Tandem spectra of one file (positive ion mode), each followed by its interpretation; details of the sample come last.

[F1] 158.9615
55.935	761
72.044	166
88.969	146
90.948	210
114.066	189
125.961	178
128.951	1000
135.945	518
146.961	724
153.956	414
Reads as inorganic or metal-containing ion. Observed at 1.7 min.

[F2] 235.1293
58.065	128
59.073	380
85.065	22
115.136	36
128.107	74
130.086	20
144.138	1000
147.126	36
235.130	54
Ranked ion formulas (unconfirmed): C9H19N2O5+ 0.78. If C9H19N2O5+: assigned ions: 144.138 C8H18NO+, 128.107 C7H14NO+, 58.065 C3H8N+. Observed at 1.7 min.

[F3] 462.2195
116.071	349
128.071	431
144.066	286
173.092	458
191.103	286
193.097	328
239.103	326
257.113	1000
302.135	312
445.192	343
Best ion formula, uncertain: C18H32N5O9+. Observed at 1.7 min.
Ranked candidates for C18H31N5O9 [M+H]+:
CC(O)C(=O)NC(C)C(=O)NC(CCC(=O)NC(CCCC(N)C(=O)O)C(=O)O)C(N)=O (in silico) 0.11
something else 0.89
Peaks:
445.192 = C18H29N4O9+ loss of NH3
302.135 = C12H20N3O6+
257.113 = C11H17N2O5+
239.103 = C11H15N2O4+
193.097 = C10H13N2O2+
191.103 = C7H15N2O4+
173.092 = C7H13N2O3+
144.066 = C6H10NO3+
128.071 = C6H10NO2+
116.071 = C5H10NO2+

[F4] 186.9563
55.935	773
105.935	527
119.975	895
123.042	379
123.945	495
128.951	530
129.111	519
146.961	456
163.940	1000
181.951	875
Reads as inorganic or metal-containing ion. Observed at 1.8 min.

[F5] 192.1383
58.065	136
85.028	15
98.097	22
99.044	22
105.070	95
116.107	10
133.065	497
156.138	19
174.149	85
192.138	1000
Likely formula C12H17NO ([M+H]+, ion C12H18NO+). Observed at 1.8 min.
Ranked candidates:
(4-acetylphenyl)methyl-trimethylazanium, CC(=O)c1ccc(C[N+](C)(C)C)cc1 as [M]+ 0.18
6-MAPDB, CNC(C)Cc1ccc2c(c1)OCC2 as [M+H]+ 0.03
something else 0.79
Peaks:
192.138 = C12H18NO+ precursor
133.065 = C9H9O+ loss of C3H9N
105.070 = C8H9+ loss of C4H9NO
98.097 = C6H12N+ loss of C6H6O
58.065 = C3H8N+

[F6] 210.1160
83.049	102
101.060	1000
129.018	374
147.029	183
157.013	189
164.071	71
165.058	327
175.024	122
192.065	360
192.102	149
Precursor loses C2H7N to 165.058. Observed at 1.8 min.

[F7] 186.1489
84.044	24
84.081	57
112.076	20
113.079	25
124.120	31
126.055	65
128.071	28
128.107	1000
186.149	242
Likely formula C10H19NO2 ([M+H]+, ion C10H20NO2+). Observed at 1.7 min.
Peaks:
186.149 = C10H20NO2+ precursor
128.107 = C7H14NO+ loss of C3H6O
84.081 = C5H10N+

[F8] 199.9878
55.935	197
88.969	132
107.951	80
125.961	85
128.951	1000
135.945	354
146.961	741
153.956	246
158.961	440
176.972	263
Reads as inorganic or metal-containing ion. Observed at 1.8 min.

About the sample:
Species named by the depositors: Cyanobacteria
Acquired on: Q Exactive
Preparation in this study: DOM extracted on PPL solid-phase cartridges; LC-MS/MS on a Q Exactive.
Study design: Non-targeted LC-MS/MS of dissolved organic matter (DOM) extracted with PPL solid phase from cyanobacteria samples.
Material: dissolved organic matter PPL extract
Extract: PPL solid phase extraction
Dataset: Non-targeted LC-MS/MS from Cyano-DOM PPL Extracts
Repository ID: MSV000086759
